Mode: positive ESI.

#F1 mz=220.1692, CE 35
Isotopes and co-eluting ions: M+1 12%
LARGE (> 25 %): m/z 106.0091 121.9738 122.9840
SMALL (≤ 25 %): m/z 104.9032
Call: Composition C14H22NO+; not identified further. A better scan would help confirm this. Much of the strong signal is not assigned to this ion. RT 4597 s.

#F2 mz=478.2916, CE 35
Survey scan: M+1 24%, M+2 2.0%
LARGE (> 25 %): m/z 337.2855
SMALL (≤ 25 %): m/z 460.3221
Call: Composition C23H45NO7P+; not identified further. Class: Glycerophospholipids. A better scan would help confirm this. Estimated probability 0.90. RT 4679 s.

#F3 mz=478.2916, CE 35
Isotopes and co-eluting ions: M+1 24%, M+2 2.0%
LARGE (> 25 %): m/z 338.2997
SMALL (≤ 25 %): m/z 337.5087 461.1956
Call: Composition C23H45NO7P+; not identified further. A better scan would help confirm this. RT 4679 s.

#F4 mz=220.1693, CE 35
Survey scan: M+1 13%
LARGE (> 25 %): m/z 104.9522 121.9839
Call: Composition C14H22NO+; not identified further. A better scan would help confirm this. Much of the strong signal is not assigned to this ion. RT 4568 s.

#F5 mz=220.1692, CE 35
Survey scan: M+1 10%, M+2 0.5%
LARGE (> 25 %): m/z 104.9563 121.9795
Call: Composition C14H22NO+; not identified further. A better scan would help confirm this. Much of the strong signal is not assigned to this ion. RT 4594 s.

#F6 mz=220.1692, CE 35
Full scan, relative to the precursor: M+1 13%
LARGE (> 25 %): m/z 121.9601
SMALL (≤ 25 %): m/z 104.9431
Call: Composition C14H22NO+; not identified further. A better scan would help confirm this. Much of the strong signal is not assigned to this ion. RT 4595 s.

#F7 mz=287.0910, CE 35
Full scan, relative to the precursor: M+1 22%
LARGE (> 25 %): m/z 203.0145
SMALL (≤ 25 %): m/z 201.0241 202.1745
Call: Composition C16H15O5+; not identified further. A better scan would help confirm this. RT 4664 s.

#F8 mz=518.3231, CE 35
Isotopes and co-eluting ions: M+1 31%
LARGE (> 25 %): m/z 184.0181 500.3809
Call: Composition C26H49NO7P+; not identified further. A better scan would help confirm this. Much of the strong signal is not assigned to this ion. RT 4602 s.

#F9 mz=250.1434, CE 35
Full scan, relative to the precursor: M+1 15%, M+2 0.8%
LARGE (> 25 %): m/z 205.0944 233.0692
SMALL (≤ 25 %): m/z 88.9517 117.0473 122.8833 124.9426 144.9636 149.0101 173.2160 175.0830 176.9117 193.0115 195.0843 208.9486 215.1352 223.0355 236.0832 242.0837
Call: Ion formula probably C14H20NO3+. A better scan would help confirm this. Much of the strong signal is not assigned to this ion. RT 4698 s.

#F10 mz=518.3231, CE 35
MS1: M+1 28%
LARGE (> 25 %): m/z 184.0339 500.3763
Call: Composition C26H49NO7P+; not identified further. A better scan would help confirm this. Much of the strong signal is not assigned to this ion. RT 4603 s.

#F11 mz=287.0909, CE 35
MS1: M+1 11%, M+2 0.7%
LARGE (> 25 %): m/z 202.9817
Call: Composition C16H15O5+; not identified further. A better scan would help confirm this. Much of the strong signal is not assigned to this ion. RT 4539 s.

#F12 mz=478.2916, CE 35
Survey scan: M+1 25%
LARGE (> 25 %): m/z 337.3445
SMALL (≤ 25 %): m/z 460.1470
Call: Composition C23H45NO7P+; not identified further. A better scan would help confirm this. Much of the strong signal is not assigned to this ion. RT 4675 s.

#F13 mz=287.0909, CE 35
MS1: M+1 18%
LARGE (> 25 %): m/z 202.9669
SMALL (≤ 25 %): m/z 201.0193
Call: Composition C16H15O5+; not identified further. A better scan would help confirm this. Much of the strong signal is not assigned to this ion. RT 4615 s.

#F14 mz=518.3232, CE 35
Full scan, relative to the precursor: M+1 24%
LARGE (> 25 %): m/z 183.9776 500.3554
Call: Composition C26H49NO7P+; not identified further. A better scan would help confirm this. Much of the strong signal is not assigned to this ion. RT 4605 s.

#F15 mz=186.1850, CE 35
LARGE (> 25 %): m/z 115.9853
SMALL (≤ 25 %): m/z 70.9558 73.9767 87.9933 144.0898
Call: Composition C11H24NO+; not identified further. A better scan would help confirm this. Much of the strong signal is not assigned to this ion. RT 4610 s.

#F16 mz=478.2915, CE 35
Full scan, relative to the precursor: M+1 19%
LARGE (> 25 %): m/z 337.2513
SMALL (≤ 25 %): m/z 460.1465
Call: Composition C23H45NO7P+; not identified further. Class: Glycerophospholipids. A better scan would help confirm this. Estimated probability 0.90. RT 4677 s.

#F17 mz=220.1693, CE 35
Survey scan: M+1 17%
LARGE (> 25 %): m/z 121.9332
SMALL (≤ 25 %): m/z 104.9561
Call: Composition C14H22NO+; not identified further. A better scan would help confirm this. Much of the strong signal is not assigned to this ion. RT 4570 s.

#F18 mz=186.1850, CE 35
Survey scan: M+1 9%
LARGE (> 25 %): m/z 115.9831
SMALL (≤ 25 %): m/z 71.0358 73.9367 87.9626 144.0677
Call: Composition C11H24NO+; not identified further. A better scan would help confirm this. Much of the strong signal is not assigned to this ion. RT 4630 s.

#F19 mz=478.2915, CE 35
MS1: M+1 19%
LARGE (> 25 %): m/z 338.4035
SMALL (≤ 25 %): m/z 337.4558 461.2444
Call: Composition C23H45NO7P+; not identified further. A better scan would help confirm this. Much of the strong signal is not assigned to this ion. RT 4678 s.

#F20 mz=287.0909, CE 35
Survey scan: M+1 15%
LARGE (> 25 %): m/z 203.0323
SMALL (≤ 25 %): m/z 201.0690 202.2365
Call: Composition C16H15O5+; not identified further. A better scan would help confirm this. RT 4611 s.

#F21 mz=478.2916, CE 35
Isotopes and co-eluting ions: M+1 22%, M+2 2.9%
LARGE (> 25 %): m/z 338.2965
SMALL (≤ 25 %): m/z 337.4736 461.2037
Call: Tentatively the lipid LPE 18:2 (C23H44NO7P, [M+H]+). A better scan would help confirm this. Estimated probability 0.67. RT 4681 s.

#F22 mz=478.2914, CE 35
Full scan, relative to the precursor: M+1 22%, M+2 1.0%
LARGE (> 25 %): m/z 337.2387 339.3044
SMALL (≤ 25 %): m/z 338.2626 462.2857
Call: Tentatively the lipid LPE 18:2 (C23H44NO7P, [M+H]+). A better scan would help confirm this. Estimated probability 0.67. RT 4690 s.

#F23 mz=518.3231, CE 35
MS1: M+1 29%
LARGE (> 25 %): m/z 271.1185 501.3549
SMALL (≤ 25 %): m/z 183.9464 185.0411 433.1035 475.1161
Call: Composition C26H49NO7P+; not identified further. A better scan would help confirm this. Much of the strong signal is not assigned to this ion. RT 4608 s.

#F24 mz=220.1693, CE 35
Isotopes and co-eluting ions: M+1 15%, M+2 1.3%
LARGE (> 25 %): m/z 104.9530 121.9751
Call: Composition C14H22NO+; not identified further. A better scan would help confirm this. Much of the strong signal is not assigned to this ion. RT 4617 s.

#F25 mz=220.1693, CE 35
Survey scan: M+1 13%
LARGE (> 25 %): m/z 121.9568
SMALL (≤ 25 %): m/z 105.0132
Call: Composition C14H22NO+; not identified further. A better scan would help confirm this. Much of the strong signal is not assigned to this ion. RT 4619 s.

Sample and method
Listed for the study as a whole: Petroselinum crispum, blank sample
MS platform: LTQ-FT (Thermo Fisher Scientific)
This injection: cultivar: Paramount; organism: Petroselinum crispum; treatment: greenhouse grown, 34S labeled; tissue: shoot
Project: LC-MS analysis of parsley
